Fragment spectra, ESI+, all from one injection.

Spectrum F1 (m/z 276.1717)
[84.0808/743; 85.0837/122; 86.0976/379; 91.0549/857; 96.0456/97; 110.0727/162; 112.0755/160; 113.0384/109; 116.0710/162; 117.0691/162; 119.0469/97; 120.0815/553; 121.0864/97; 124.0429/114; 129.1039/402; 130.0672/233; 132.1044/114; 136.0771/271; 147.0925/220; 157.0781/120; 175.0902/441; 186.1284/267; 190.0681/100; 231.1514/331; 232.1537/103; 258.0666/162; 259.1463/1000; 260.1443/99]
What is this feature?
Ion formula probably C15H22N3O2+. This scan alone may not settle the call. Retention time: 1.4 min.

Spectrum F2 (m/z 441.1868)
[114.0553/146 (C5H8NO2+); 116.0705/179 (C5H10NO2+); 136.0758/193 (C8H10NO+); 138.0578/108; 147.0756/178 (C5H11N2O3+); 148.0768/138; 150.0916/123 (C9H12NO+); 214.0877/123; 216.1248/120 (C13H16N2O+•); 229.1335/174 (C14H17N2O+); 242.1031/250 (C11H16NO5+); 242.1852/124; 244.1297/392; 245.1319/119; 257.1299/185 (C15H17N2O2+); 259.1446/169 (C15H19N2O2+); 260.1520/105 (C15H20N2O2+•); 262.1097/102 (C17H14N2O+•); 279.1333/153 (C14H19N2O4+); 280.1217/1000 (C17H16N2O2+•); 281.1191/160; 354.1812/120; 357.1457/394 (C19H21N2O5+ loss of CH8O4); 358.1461/139; 359.1598/150 (C19H23N2O5+ loss of CH6O4); 360.1614/102; 405.1644/214 (C20H25N2O7+ loss of 2 H2O); 407.1795/99]
What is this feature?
Likely formula C20H28N2O9 ([M+H]+, ion C20H29N2O9+). Class: Carboxylic acids and derivatives. This scan alone may not settle the call. (p = 0.88). Retention time: 1.5 min.
Candidates for C20H28N2O9 [M+H]+, with the chance of each: O=C(CNC(Cc1ccc(O)cc1)C(=O)N1CCCC1C(=O)O)C(O)C(O)C(O)CO (in silico): 6% | O=C(O)C1CCCN1C(=O)C(Cc1ccc(O)cc1)NCC1(O)OC(CO)C(O)C1O (in silico): 5% | none of these: 89%

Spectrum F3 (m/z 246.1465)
[84.0808/56 (C5H10N+); 85.0410/70; 86.0970/1000 (C5H12N+); 87.0544/125 (C3H7N2O+); 88.0387/97 (C3H6NO2+); 96.0790/87; 98.0455/40; 110.0236/85 (C5H4NO2+); 110.0726/94; 110.0949/35; 115.0531/54; 116.0731/183; 129.1015/64 (C6H13N2O+); 132.1041/294; 141.1024/63 (C7H13N2O+); 143.1183/169 (C7H15N2O+); 153.0671/35; 157.0460/37; 175.1178/48; 181.1012/38; 181.1755/34; 189.1211/51; 197.1269/70; 198.0651/35; 198.1280/51; 201.1227/57 (C9H17N2O3+ loss of CH3NO); 220.0312/35; 238.0366/37]
What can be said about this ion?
Likely formula C10H19N3O4 ([M+H]+, ion C10H20N3O4+). This scan alone may not settle the call. (p = 0.75). Retention time: 1.5 min.
Candidates for C10H19N3O4 [M+H]+, with the chance of each: Gly-Gly-Ile, CCC(C)C(NC(=O)CNC(=O)CN)C(=O)O: 16% | Gly-Gly-Leu, CC(C)CC(NC(=O)CNC(=O)CN)C(=O)O: 7% | Gly-Leu-Gly, CC(C)CC(NC(=O)CN)C(=O)NCC(=O)O: 6% | none of these: 71%

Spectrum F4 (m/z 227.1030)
[83.0488/43 (C5H7O+); 84.0455/634; 84.0813/185 (C5H10N+); 85.0494/45; 86.0972/49 (C5H12N+); 86.9892/47; 98.0601/39; 100.0243/42; 110.0714/85; 115.0223/32; 116.0719/108; 124.0765/28; 125.0702/191 (C6H9N2O+); 126.0547/89 (C6H8NO2+); 128.0166/46; 128.9509/39; 129.1023/40; 138.9653/40; 156.0518/43; 163.0900/30; 175.1220/41; 181.0979/1000 (C9H13N2O2+ loss of CH2O2); 182.0989/115; 184.0449/53; 202.9734/31; 209.0960/173; 210.0928/51; 227.1027/31 (C10H15N2O4+ precursor)]
Which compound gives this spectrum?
Composition C10H15N2O4+; not identified further. Class: Carboxylic acids and derivatives. This scan alone may not settle the call. (p = 0.97). Retention time: 1.5 min.

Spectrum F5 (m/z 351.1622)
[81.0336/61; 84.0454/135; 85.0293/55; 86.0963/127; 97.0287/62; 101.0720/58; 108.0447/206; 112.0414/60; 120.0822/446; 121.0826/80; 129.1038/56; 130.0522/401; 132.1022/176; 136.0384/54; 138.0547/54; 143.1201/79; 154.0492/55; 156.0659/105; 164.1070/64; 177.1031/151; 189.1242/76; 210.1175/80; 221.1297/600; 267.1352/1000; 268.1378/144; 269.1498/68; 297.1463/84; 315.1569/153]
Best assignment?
By mass alone: 156.0659 C7H10NO3+, 132.1022 C6H14NO2+, 108.0447 C6H6NO+, 97.0287 C5H5O2+, 86.0963 C5H12N+, 85.0293 C4H5O2+. Retention time: 1.5 min.

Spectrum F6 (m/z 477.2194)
[118.0870/108 (C5H12NO2+); 140.0716/199; 143.1207/111; 150.0916/135 (C9H12NO+); 153.0675/137; 159.0784/188 (C9H9N3+•); 164.1052/160; 168.0667/246; 179.0807/141 (C9H11N2O2+); 183.1158/217 (C14H15+); 185.0968/112 (C13H13O+); 203.1050/1000 (C11H13N3O+•); 204.1007/188; 212.1310/116 (C14H16N2+•); 216.1205/314; 222.1362/144 (C12H18N2O2+•); 229.1207/548 (C13H15N3O+•); 230.1389/160 (C11H20NO4+); 231.0999/285 (C12H13N3O2+•); 249.0854/180; 253.1196/110 (C12H17N2O4+); 263.1760/208 (C15H23N2O2+); 275.1790/117; 295.1252/118 (C9H19N4O7+); 299.1621/112 (C17H21N3O2+•); 395.1978/157; 396.2154/195; 398.2079/146]
Best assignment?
Likely formula C19H32N4O10 ([M+H]+, ion C19H33N4O10+). This scan alone may not settle the call. (p = 0.89). Retention time: 1.5 min.

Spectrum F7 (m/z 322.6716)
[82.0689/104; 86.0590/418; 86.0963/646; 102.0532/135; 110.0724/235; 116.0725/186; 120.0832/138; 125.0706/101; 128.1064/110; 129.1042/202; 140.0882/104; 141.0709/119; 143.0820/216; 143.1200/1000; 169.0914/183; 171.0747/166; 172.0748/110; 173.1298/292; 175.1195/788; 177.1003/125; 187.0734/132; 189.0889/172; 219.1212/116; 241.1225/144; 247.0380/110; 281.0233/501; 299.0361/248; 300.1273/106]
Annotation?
By mass alone: 86.0963 C5H12N+. Commonly read as 86.0963 (leucine or isoleucine immonium), though other structures fit. Retention time: 1.5 min.

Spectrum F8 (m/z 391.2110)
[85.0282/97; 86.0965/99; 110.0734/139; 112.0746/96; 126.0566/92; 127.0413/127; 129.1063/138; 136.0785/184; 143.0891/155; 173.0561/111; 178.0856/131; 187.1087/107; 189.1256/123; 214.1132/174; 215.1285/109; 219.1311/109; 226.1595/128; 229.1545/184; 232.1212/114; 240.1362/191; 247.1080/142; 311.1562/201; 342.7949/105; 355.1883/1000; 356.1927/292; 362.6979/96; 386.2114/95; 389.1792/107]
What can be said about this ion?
Losses from the precursor: 2 H2O to 355.1883. By mass alone: 86.0965 C5H12N+, 85.0282 C4H5O2+. Retention time: 1.5 min.

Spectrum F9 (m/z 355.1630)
[84.0463/227; 84.0812/317 (C5H10N+); 110.0702/230; 120.0809/104 (C8H10N+); 121.0828/121; 129.1024/1000 (C6H13N2O+); 130.0504/181 (C5H8NO3+); 131.0562/202; 156.0659/147 (C7H10NO3+); 168.0653/100 (C8H10NO3+); 178.1034/123; 183.1133/125; 187.1057/294 (C6H16N2NaO3+); 189.0892/256 (C10H14NaO2+); 190.0128/99; 192.0997/110 (C9H15NNaO2+); 201.1295/91; 244.1287/230; 258.1447/227; 264.1290/123; 267.1386/126 (C18H19O2+ loss of H5N2NaO2); 269.1341/189; 283.0600/136; 284.1617/92 (C16H23NNaO2+ loss of C2HNO2); 301.0723/100; 313.1169/91 (C15H18N2NaO4+ loss of C3H6); 317.1538/99; 322.1876/94]
What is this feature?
Ion formula probably C18H24N2NaO4+. (p = 0.53). Retention time: 1.5 min.

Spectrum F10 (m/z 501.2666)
[86.0961/351 (C5H12N+); 87.0561/212 (C3H7N2O+); 116.0707/169 (C5H10NO2+); 129.1027/190 (C6H13N2O+); 150.0915/241 (C9H12NO+); 157.1350/687; 180.0678/186 (C12H8N2+•); 185.1298/353; 186.1302/161; 187.1104/469 (C11H13N3+•); 191.1169/200; 197.1308/164; 201.1285/176 (C14H17O+); 203.1044/1000 (C9H11N6+); 204.1040/270; 207.1160/271 (C16H15+); 216.1219/575; 225.1187/222 (C6H17N4O5+); 241.0818/302; 247.1085/217 (C13H15N2O3+); 253.1230/198 (C17H17O2+); 279.1350/763 (C14H19N2O4+); 281.1539/164; 283.0955/220; 300.1201/281; 307.1281/337 (C15H19N2O5+); 322.1456/276; 327.1729/256]
Annotation?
Likely formula C21H36N6O8 ([M+H]+, ion C21H37N6O8+). (p = 0.83). Retention time: 1.5 min.

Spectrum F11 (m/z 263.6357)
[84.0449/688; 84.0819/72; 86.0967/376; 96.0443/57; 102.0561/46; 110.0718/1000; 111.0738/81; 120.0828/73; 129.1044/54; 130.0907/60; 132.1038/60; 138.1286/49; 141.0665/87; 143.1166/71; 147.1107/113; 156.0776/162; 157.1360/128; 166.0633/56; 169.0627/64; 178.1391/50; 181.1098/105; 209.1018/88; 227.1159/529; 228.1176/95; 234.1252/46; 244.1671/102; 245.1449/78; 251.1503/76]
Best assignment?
No annotation. Retention time: 1.5 min.

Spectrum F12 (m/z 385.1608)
[84.0811/346 (C5H10N+); 86.0973/169 (C5H12N+); 91.0552/225 (C7H7+); 97.0293/252 (C5H5O2+); 120.0817/1000 (C8H10N+); 127.0382/189 (C6H7O3+); 129.1024/169 (C6H13N2O+); 132.0811/229 (C9H10N+); 143.1153/173; 154.0553/196; 169.1328/182 (C9H17N2O+); 171.0828/267; 173.1275/222 (C8H17N2O2+); 187.0798/177; 187.1112/276 (C13H15O+); 187.1502/177; 198.0897/825 (C10H14O4+•); 199.0903/173; 202.0869/279 (C12H12NO2+); 210.0947/247; 228.1269/263 (C14H16N2O+•); 246.1169/321; 264.1263/688; 301.1175/973 (C16H17N2O4+ loss of CH8O4); 307.0976/193; 331.1274/321 (C17H19N2O5+ loss of 3 H2O); 332.1270/180; 349.1430/589]
What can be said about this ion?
Ion formula probably C17H25N2O8+. This scan alone may not settle the call. (p = 0.76). Retention time: 1.5 min.

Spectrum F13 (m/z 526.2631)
[86.0973/246 (C5H12N+); 110.0724/1000; 126.0562/65; 138.0678/67; 159.0806/74 (C11H11O+); 164.1047/64; 169.0636/168 (C10H7N3+•); 181.1065/92 (C7H17O5+); 187.0719/95; 187.1088/96; 209.1051/166 (C11H15NO3+•); 217.1196/131 (C10H13N6+); 227.1148/976 (C9H15N4O3+); 228.1228/109 (C11H18NO4+); 230.1408/131 (C12H16N5+); 244.1304/70; 293.1514/202; 308.1776/62; 341.2206/90; 391.2104/168; 397.2165/77; 407.1865/86 (C14H27N6O8+); 409.2247/63; 431.1695/66; 437.2154/109 (C19H29N6O6+ loss of C3H7NO2); 438.2108/78; 508.2504/125 (C22H34N7O7+ loss of H2O); 526.2635/221 (C22H36N7O8+ precursor)]
What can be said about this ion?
[M+H]+ of C22H35N7O8; a weak lead is CC(C)CC(NC(=O)CNC(=O)C(N)CCC(=O)O)C(=O)NC(Cc1cnc[nH]1)C(=O)NC(C)C(=O)O or something close to it. Class: Polypeptides. (p = 0.51). Retention time: 1.6 min.
Candidates for C22H35N7O8 [M+H]+, with the chance of each: CC(C)CC(NC(=O)CNC(=O)C(N)CCC(=O)O)C(=O)NC(Cc1cnc[nH]1)C(=O)NC(C)C(=O)O: 13% | none of these: 87%

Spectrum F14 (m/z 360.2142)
[84.0442/91 (C4H6NO+); 84.0789/135; 85.0867/57; 86.0597/182 (C4H8NO+); 86.0973/1000 (C5H12N+); 87.0997/140; 102.0576/58; 108.0453/70 (C6H6NO+); 129.1039/200; 130.0512/63; 130.1069/66; 148.0620/152; 152.0612/70; 175.1208/128; 181.1007/59 (C14H13+); 183.1488/113 (C10H19N2O+); 185.1661/416; 186.1687/79; 189.0935/64; 195.1097/52; 211.1478/50; 213.1616/109; 216.1278/56; 227.1080/86 (C15H15O2+); 247.1119/124; 247.1277/102 (C10H19N2O5+); 261.1510/62; 291.0663/60]
What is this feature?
Ion formula probably C16H30N3O6+. (p = 0.58). Retention time: 1.6 min.
Candidates for C16H29N3O6 [M+H]+, with the chance of each: Leu-Val-Glu, CC(C)CC(N)C(=O)NC(C(=O)NC(CCC(=O)O)C(=O)O)C(C)C: 32% | Ile-Val-Glu, CCC(C)C(N)C(=O)NC(C(=O)NC(CCC(=O)O)C(=O)O)C(C)C: 7% | Val-Ile-Glu, CCC(C)C(NC(=O)C(N)C(C)C)C(=O)NC(CCC(=O)O)C(=O)O: 5% | none of these: 56%

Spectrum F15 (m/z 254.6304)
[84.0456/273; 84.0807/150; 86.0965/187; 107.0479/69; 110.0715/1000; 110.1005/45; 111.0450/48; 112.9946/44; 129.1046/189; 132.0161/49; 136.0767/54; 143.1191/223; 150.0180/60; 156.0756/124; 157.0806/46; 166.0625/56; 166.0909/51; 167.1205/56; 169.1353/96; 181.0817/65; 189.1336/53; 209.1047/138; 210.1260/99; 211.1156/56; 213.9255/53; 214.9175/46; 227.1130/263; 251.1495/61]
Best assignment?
No annotation. Retention time: 1.6 min.

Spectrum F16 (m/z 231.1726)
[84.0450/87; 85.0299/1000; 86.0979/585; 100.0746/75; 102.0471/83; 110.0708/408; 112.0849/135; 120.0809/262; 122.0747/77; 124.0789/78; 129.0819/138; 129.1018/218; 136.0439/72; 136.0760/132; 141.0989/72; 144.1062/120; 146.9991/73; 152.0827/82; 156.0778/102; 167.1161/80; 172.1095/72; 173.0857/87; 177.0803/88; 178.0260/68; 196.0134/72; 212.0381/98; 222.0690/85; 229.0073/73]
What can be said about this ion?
By mass alone: 84.0450 C4H6NO+. Retention time: 1.6 min.

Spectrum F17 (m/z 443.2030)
[84.0811/108 (C5H10N+); 85.0288/81 (C4H5O2+); 97.0267/82; 110.0635/78; 114.0577/208; 116.0710/257 (C5H10NO2+); 136.0758/423 (C8H10NO+); 137.0818/91; 148.0775/121; 150.0916/219 (C9H12NO+); 156.0710/122; 187.0787/105; 214.0892/159; 216.1230/169 (C10H18NO4+); 243.1042/78; 244.1194/105 (C14H16N2O2+•); 262.1095/165 (C17H14N2O+•); 279.1363/100 (C19H19O2+); 280.1183/1000 (C14H18NO5+); 281.1164/137 (C18H17O3+); 282.1295/83; 357.1473/445; 358.1509/103; 359.1634/399; 360.1598/111; 389.1747/84; 405.1661/354; 406.1719/106]
Which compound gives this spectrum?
Ion formula probably C20H31N2O9+. (p = 0.72). Retention time: 1.6 min.
Candidates for C20H30N2O9 [M+H]+, with the chance of each: CC(C)C(NC(=O)C(Cc1ccc(O)cc1)NCC(=O)C(O)C(O)C(O)CO)C(=O)O (in silico): 6% | CC(C)C(NC(=O)C(Cc1ccc(O)cc1)NCC1(O)OC(CO)C(O)C1O)C(=O)O (in silico): 5% | none of these: 89%

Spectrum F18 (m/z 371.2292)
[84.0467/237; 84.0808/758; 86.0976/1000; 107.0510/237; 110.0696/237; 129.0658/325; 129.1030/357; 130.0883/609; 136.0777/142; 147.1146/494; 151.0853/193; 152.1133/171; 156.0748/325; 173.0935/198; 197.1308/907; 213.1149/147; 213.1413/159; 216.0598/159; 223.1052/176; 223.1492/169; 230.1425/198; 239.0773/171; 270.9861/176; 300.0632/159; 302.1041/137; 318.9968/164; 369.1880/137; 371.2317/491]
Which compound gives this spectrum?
Composition C17H31N4O5+; not identified further. Retention time: 1.6 min.

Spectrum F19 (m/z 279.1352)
[84.0810/47 (C5H10N+); 86.0984/30; 87.0988/20; 91.0542/153 (C7H7+); 95.0492/18; 100.0225/42; 110.0728/26; 112.0230/170; 114.0532/34; 115.0866/27; 116.0710/359 (C5H10NO2+); 117.0740/50; 119.0502/116; 120.0528/19; 120.0810/40 (C8H10N+); 123.0941/20; 129.1047/27; 130.0328/118; 132.1006/22; 136.0761/1000 (C8H10NO+); 137.0777/58; 143.1227/18; 147.0430/21; 154.0204/17; 154.0862/18; 158.0277/146; 175.1223/22; 225.1272/22]
Best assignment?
Likely formula C14H18N2O4 ([M+H]+, ion C14H19N2O4+). Class: Carboxylic acids and derivatives. This scan alone may not settle the call. (p = 0.84). Retention time: 1.6 min.

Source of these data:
Organism: Cutibacterium acnes
MS platform: maXis
Preparation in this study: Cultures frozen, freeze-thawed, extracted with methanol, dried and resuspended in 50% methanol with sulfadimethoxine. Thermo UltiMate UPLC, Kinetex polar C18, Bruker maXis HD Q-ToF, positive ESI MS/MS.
Sample metadata: time: 72 h anaerobic incubation; material: bacterial culture; strain: Propionibacterium acnes HL001PA1; method: polar C18 reverse phase, positive ESI, maXis Q-ToF; extract: methanol; medium: reinforced clostridial medium with bile salts
Project: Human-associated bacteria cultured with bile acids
